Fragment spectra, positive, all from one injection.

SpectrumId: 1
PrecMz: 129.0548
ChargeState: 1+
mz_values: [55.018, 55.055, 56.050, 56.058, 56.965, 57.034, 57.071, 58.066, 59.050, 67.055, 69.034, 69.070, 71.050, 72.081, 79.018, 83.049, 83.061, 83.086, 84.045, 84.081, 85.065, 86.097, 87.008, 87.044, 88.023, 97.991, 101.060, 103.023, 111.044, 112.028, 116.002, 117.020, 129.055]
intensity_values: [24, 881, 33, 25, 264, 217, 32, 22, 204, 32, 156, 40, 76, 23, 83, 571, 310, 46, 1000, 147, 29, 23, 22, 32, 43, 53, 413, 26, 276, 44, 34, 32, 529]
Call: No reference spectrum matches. No confident formula. Losses from the precursor: H2O to 111.044, CO to 101.060, CH2O2 to 83.049, C2H2O3 to 55.055. Small ions: 84.045 C4H6NO+, 83.061 C4H7N2+, 83.049 C5H7O+, 71.050 C4H7O+, 69.034 C4H5O+, 59.050 C3H7O+, 57.034 C3H5O+, 55.055 C4H7+. RT 0.7 min.

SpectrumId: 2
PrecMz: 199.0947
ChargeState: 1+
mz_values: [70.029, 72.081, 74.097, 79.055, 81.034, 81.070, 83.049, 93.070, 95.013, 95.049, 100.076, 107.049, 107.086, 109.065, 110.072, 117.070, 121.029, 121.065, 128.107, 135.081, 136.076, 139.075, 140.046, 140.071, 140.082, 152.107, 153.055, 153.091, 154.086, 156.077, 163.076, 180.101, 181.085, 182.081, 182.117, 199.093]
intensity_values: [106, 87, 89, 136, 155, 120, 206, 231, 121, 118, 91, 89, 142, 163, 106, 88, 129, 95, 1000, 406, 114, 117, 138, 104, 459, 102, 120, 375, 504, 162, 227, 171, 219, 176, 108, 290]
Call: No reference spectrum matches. No confident formula. Losses from the precursor: H2O to 181.085. Small ions: 153.055 C8H9O3+, 140.082 C6H10N3O+, 107.086 C8H11+, 95.013 C5H3O2+, 93.070 C7H9+. RT 0.7 min.

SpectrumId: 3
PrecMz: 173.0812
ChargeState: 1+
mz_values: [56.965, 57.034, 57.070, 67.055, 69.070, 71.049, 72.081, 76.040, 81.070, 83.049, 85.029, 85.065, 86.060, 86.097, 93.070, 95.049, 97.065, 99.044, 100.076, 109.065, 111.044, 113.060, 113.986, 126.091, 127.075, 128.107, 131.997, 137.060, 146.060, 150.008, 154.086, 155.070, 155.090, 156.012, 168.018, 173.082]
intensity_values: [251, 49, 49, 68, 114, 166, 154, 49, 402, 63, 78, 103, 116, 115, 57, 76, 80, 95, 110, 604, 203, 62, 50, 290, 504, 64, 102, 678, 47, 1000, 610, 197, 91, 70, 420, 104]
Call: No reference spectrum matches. No confident formula. Losses from the precursor: H2O to 155.070, 2 H2O to 137.060, CH2O2 to 127.075, CH2O2 + H2O to 109.065. Small ions: 93.070 C7H9+, 85.029 C4H5O2+, 83.049 C5H7O+, 81.070 C6H9+, 71.049 C4H7O+, 69.070 C5H9+, 67.055 C5H7+. RT 0.9 min.

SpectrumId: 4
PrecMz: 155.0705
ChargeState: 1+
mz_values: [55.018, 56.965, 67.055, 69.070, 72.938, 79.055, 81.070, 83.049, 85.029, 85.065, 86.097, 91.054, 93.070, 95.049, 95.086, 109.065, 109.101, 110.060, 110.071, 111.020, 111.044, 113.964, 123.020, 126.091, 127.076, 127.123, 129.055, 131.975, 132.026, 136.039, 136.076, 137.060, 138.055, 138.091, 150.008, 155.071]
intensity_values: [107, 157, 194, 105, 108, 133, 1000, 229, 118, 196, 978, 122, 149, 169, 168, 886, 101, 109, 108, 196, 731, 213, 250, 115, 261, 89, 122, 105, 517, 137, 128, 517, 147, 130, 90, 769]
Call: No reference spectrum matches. No confident formula. Losses from the precursor: H2O to 137.060, CO to 127.076, CH2O2 to 109.065, C2H2O3 to 81.070. Small ions: 95.086 C7H11+, 93.070 C7H9+, 91.054 C7H7+, 85.065 C5H9O+, 85.029 C4H5O2+, 83.049 C5H7O+, 81.070 C6H9+, 79.055 C6H7+, 69.070 C5H9+, 67.055 C5H7+, 55.018 C3H3O+. RT 1.2 min.

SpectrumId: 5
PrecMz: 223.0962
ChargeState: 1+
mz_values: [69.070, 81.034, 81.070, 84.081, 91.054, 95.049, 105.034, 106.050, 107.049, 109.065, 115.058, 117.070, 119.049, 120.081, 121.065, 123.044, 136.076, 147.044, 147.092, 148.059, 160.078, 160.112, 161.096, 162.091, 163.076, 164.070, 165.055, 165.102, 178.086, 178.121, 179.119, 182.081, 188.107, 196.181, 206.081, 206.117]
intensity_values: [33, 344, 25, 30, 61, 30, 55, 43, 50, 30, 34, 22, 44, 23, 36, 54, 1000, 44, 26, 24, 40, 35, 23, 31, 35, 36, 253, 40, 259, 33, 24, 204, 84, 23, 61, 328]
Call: Ion formula probably C12H15O4+. Possibly formed in the source. Much of the strong signal is not assigned to this ion. RT 1.3 min.

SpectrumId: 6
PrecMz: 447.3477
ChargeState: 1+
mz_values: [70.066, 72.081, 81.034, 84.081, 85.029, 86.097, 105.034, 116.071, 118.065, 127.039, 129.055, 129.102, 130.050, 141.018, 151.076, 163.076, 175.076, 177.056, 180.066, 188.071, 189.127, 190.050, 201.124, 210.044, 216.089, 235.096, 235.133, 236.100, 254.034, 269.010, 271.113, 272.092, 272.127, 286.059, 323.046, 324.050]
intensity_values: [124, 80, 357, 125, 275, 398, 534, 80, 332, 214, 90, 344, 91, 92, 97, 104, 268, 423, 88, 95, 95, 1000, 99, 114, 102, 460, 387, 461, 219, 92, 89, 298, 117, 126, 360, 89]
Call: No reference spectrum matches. No confident formula. Small ions: 130.050 C5H8NO3+, 127.039 C6H7O3+, 118.065 C8H8N+, 116.071 C5H10NO2+, 86.097 C5H12N+, 85.029 C4H5O2+, 84.081 C5H10N+, 72.081 C4H10N+, 70.066 C4H8N+. RT 1.4 min.

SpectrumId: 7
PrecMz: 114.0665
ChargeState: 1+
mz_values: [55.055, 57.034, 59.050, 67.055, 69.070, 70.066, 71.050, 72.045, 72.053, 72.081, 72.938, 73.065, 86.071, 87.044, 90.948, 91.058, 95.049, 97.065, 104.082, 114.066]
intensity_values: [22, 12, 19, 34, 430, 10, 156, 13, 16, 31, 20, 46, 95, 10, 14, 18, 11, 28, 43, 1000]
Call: Ion formula probably C4H8N3O+. This scan alone may not settle the call. RT 1.4 min.

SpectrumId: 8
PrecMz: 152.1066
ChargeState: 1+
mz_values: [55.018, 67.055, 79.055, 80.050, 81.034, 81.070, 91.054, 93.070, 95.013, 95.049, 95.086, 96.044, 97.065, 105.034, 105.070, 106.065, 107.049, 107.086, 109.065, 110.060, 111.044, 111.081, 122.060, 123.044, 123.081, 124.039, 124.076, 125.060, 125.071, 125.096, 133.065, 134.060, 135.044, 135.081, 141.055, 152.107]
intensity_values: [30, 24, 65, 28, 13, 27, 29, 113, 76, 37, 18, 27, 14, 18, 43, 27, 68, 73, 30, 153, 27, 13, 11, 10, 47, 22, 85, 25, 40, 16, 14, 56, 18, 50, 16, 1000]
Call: Ion formula probably C9H14NO+. RT 1.4 min.
Fragment ions: 55.018 C3H3O+ (C6H11N lost) | 67.055 C5H7+ (C4H7NO lost) | 79.055 C6H7+ (C3H7NO lost) | 80.050 C5H6N+ (C4H8O lost) | 81.034 C5H5O+ (C4H9N lost) | 81.070 C6H9+ (C3H5NO lost) | 91.054 C7H7+ (C2H7NO lost) | 93.070 C7H9+ (C2H5NO lost) | 95.049 C6H7O+ (C3H7N lost) | 95.086 C7H11+ (C2H3NO lost) | 96.044 C5H6NO+ (C4H8 lost) | 97.065 C6H9O+ (C3H5N lost) | 105.070 C8H9+ (CH5NO lost) | 106.065 C7H8N+ (C2H6O lost) | 107.049 C7H7O+ (C2H7N lost) | 107.086 C8H11+ (CH3NO lost) | 109.065 C7H9O+ (C2H5N lost) | 110.060 C6H8NO+ (C3H6 lost) | 111.081 C7H11O+ (C2H3N lost) | 122.060 C7H8NO+ (C2H6 lost) | 123.081 C8H11O+ (CH3N lost) | 124.076 C7H10NO+ (C2H4 lost) | 125.096 C8H13O+ (HCN lost) | 135.081 C9H11O+ (NH3 lost) | 152.107 C9H14NO+ precursor

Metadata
Species: Homo sapiens
Acquired on: Q Exactive
This injection: material: urine; method: C18 positive ESI, Q Exactive; extract: methanol; clinical group: healthy
Data set: Amerindians UrbanizationGradient
MassIVE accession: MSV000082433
